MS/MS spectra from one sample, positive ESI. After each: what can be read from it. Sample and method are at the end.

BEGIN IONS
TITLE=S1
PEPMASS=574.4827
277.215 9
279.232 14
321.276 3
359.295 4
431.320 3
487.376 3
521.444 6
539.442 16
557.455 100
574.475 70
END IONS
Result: Tentative formulas, best first: C36H64NO4+ (score 0.85, explains 60%). If right, neutral C36H60O4, [M+NH4]+. Assuming C36H64NO4+: fragment formulas: 557.455 C36H61O4+, 279.232 C18H31O2+. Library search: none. Observed at 3.8 min.

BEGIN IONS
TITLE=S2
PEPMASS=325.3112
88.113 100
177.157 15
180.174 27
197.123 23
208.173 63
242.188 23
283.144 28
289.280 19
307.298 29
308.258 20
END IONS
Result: No confident formula. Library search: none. Observed at 3.9 min.

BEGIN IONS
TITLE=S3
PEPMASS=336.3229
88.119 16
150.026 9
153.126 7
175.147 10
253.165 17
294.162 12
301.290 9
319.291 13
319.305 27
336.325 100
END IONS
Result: No confident formula. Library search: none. Observed at 4.0 min.

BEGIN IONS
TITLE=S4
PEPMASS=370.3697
88.113 23 C5H14N+
180.174 22 C12H22N+ (loss of C11H26O2)
208.167 16
242.189 11
283.211 12
325.286 29
325.323 44
352.185 7
353.341 100 C23H45O2+ (loss of NH3)
370.369 88 precursor
END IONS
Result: Best ion formula, uncertain: C23H48NO2+. This scan alone may not settle the call. Observed at 4.0 min.

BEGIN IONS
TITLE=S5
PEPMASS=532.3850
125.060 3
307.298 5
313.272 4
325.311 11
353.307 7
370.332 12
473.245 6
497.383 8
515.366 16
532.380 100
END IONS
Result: Precursor loses C6H10O5 to 370.332. No confident formula. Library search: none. Observed at 4.0 min.

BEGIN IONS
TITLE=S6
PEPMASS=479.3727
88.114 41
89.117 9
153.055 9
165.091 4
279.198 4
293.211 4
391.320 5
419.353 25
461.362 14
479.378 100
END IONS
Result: Precursor loses H2O to 461.362, C2H4O2 to 419.353. No confident formula. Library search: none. Observed at 4.1 min.

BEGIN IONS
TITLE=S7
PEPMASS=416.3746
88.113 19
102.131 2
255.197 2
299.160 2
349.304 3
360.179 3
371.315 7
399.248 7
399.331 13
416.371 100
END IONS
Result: Best ion formula, uncertain: C24H50NO4+. This scan alone may not settle the call. Observed at 4.1 min.

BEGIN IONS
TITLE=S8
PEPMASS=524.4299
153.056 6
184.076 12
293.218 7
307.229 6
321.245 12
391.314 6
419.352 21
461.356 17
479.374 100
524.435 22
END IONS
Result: Precursor loses C2H7N to 479.374. By mass alone: 153.056 C8H9O3+. No confident formula. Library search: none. Observed at 4.1 min.

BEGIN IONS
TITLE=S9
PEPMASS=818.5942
184.073 13 C5H15NO4P+
800.579 24 C44H83NO9P+ (loss of H2O)
818.587 100 precursor
END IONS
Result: C44H85NO10P+; most likely C44H84NO10P as [M+H]+. No structure assigned. Likely class: Glycerophospholipids. Observed at 4.2 min.

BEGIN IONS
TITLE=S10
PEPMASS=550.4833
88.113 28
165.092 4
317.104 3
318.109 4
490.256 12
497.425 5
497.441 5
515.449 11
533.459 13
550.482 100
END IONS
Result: Precursor loses NH3 to 533.459, H2O + NH3 to 515.449. By mass alone: 165.092 C10H13O2+, 88.113 C5H14N+. No confident formula. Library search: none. Observed at 4.3 min.

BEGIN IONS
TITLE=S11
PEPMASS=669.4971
146.980 1
446.434 1
486.427 21 C30H57NNaO2+ (loss of C5H14NO4P)
610.420 31 C32H62NNaO6P+ (loss of C3H9N)
667.349 1
669.491 100 precursor
END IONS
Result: A weak lead: SM 30:1;O2, C35H71N2O6P, [M+Na]+. Observed at 4.3 min.

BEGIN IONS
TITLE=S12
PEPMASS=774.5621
184.073 20 C5H15NO4P+
756.552 61 C42H79NO8P+ (loss of H2O)
774.560 100 precursor
END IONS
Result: Likely the lipid PC 34:2;O (C42H80NO9P, [M+H]+). Observed at 4.3 min.

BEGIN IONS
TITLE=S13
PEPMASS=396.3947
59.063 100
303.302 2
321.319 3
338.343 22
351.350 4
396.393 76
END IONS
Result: Best ion formula, uncertain: C24H50N3O+. Another ion of the same compound would help confirm this. Much of the strong signal is not assigned to this ion. Observed at 4.4 min.

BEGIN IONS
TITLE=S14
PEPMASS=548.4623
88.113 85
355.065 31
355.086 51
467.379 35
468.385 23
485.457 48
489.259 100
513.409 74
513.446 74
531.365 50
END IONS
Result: Reads as siloxane background ion. This scan alone may not settle the call. Observed at 4.4 min.

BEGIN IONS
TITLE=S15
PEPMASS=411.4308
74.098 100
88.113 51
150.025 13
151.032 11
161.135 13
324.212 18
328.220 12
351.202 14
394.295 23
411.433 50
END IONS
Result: Best ion formula, uncertain: C26H55N2O+. Observed at 4.5 min.

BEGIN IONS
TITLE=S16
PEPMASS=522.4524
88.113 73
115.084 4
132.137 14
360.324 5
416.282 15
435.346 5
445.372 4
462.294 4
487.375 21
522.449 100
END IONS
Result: By mass alone: 88.113 C5H14N+. Tentative formulas, best first: C32H60NO4+ (score 0.44, explains 46%). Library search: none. Observed at 4.5 min.

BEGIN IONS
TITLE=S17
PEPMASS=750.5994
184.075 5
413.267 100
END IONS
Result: Tentative formulas, best first: C41H85NO8P+ (score 0.75, explains 80%). If right, neutral C41H84NO8P, [M+H]+. Assuming C41H85NO8P+: fragment formulas: 413.267 C19H42O7P+, 184.075 C5H15NO4P+. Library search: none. Observed at 4.5 min.

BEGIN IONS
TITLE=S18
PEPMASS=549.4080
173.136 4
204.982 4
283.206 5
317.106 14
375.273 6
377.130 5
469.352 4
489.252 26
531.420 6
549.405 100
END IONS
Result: No confident formula. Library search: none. Observed at 4.6 min.

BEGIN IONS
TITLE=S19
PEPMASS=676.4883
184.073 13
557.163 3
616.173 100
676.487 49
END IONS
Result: Best ion formula, uncertain: C36H71NO8P+. Much of the strong signal is not assigned to this ion. Observed at 4.6 min.

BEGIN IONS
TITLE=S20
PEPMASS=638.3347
223.051 3
271.206 3
279.115 3
335.178 4
453.123 6 C21H27O7P2+ (loss of C12H27N)
509.185 23 C25H35O7P2+ (loss of C8H19N)
565.247 17 C29H43O7P2+ (loss of C4H11N)
621.310 100 C33H51O7P2+ (loss of NH3)
638.336 19 precursor
END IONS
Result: Best ion formula, uncertain: C33H54NO7P2+. Observed at 4.7 min.
Structure candidates for C33H50O7P2 [M+NH4]+, most likely first: CC(C)(C)c1ccc(OP2OCC3(CO2)COP(=O)(Oc2ccc(C(C)(C)C)cc2C(C)(C)C)OC3)c(C(C)(C)C)c1, p=0.39; something else, p=0.61

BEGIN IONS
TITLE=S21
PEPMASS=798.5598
149.024 5 C8H5O3+
167.034 1 C8H7O4+
184.073 10 C5H15NO4P+
261.151 1
279.161 2 C16H23O4+
391.285 21 C24H39O4+
556.534 1 C34H70NO4+
718.596 1
780.558 16 C44H79NO8P+ (loss of H2O)
798.563 100 precursor
END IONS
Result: A weak lead: PC 36:4;O, C44H80NO9P, [M+H]+. This scan alone may not settle the call. Observed at 4.7 min.

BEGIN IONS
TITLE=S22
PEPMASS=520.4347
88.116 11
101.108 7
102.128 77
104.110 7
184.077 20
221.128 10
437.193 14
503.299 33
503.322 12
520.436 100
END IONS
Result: By mass alone: 102.128 C6H16N+, 101.108 C5H13N2+. No confident formula. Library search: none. Observed at 4.7 min.

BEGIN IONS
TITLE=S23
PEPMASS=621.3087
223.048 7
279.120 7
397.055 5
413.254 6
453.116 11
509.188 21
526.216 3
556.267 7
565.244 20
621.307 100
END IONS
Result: Composition C33H51O7P2+; not identified further. This scan alone may not settle the call. Observed at 4.7 min.

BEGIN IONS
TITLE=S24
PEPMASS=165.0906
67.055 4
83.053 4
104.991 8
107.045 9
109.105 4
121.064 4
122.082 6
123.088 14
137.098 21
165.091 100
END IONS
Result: C10H13O2+; most likely C10H12O2 as [M+H]+. No structure assigned. Observed at 4.8 min.

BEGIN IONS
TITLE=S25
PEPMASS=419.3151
57.073 7
71.088 17
85.101 10 C6H13+
127.148 16 C9H19+
149.023 99 C8H5O3+
167.032 5
275.164 18 C17H23O3+ (loss of C9H20O)
293.177 14
419.313 100 precursor
END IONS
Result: Likely Diisononyl phthalate, CC(C)CCCCCCOC(=O)c1ccccc1C(=O)OCCCCCCC(C)C or a close isomer (C26H42O4, [M+H]+). Likely class: Benzene and substituted derivatives. Observed at 4.8 min.
Structure candidates for C26H42O4 [M+H]+, most likely first: Diisononyl phthalate, CC(C)CCCCCCOC(=O)c1ccccc1C(=O)OCCCCCCC(C)C, p=0.76; Bis(3,5,5-trimethylhexyl) phthalate, CC(CCOC(=O)c1ccccc1C(=O)OCCC(C)CC(C)(C)C)CC(C)(C)C, p=0.08; something else, p=0.16

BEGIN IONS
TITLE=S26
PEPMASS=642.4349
105.071 12 C8H9+
385.294 7 C22H41O5+
505.350 7
519.327 3
625.409 100 C38H57O7+ (loss of NH3)
642.435 51 precursor
END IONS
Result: Best ion formula, uncertain: C38H60NO7+. Observed at 4.9 min.
Structure candidates for C38H56O7 [M+NH4]+, most likely first: CCCCCCCCCCCCCCCC(=O)OCC(O)C1OC(c2ccc(C)cc2)OC2COC(c3ccc(C)cc3)OC21 (in silico), p=0.10; something else, p=0.90

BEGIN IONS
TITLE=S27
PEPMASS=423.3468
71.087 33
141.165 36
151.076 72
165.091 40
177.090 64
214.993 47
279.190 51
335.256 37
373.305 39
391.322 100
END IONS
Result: Precursor loses CH4O to 391.322. No confident formula. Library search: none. Observed at 4.9 min.

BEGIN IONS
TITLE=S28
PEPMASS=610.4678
165.091 34 C10H13O2+
355.076 3
431.387 100 C29H51O2+ (loss of C6H13NO5)
593.430 6
593.459 2
610.466 72 precursor
END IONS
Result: [M+NH4]+ of C35H60O7; a weak lead is Cc1c(C)c2c(c(C)c1OC1OC(CO)C(O)C(O)C1O)CCC(C)(CCCC(C)CCCC(C)CCCC(C)C)O2 or something close to it. Likely class: Prenol lipids. Observed at 4.9 min.
Structure candidates for C35H60O7 [M+NH4]+, most likely first: Cc1c(C)c2c(c(C)c1OC1OC(CO)C(O)C(O)C1O)CCC(C)(CCCC(C)CCCC(C)CCCC(C)C)O2, p=0.67; Cc1c(C)c2c(c(C)c1OC1OC(C(O)CO)C(O)C1O)CCC(C)(CCCC(C)CCCC(C)CCCC(C)C)O2, p=0.05; something else, p=0.28

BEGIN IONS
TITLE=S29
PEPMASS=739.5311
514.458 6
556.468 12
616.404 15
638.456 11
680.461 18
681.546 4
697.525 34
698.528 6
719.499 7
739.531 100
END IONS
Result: Precursor loses C2H2O to 697.525, C3H9N to 680.461. No confident formula. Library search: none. Observed at 5.0 min.

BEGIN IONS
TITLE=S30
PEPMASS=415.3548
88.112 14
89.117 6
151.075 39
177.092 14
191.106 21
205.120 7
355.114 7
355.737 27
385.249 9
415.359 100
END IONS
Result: Best ion formula, uncertain: C28H47O2+. This scan alone may not settle the call. Observed at 5.0 min.

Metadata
Sample: run type: pooled QC; method: reversed-phase LC-MS, positive mode, QTOF
Study: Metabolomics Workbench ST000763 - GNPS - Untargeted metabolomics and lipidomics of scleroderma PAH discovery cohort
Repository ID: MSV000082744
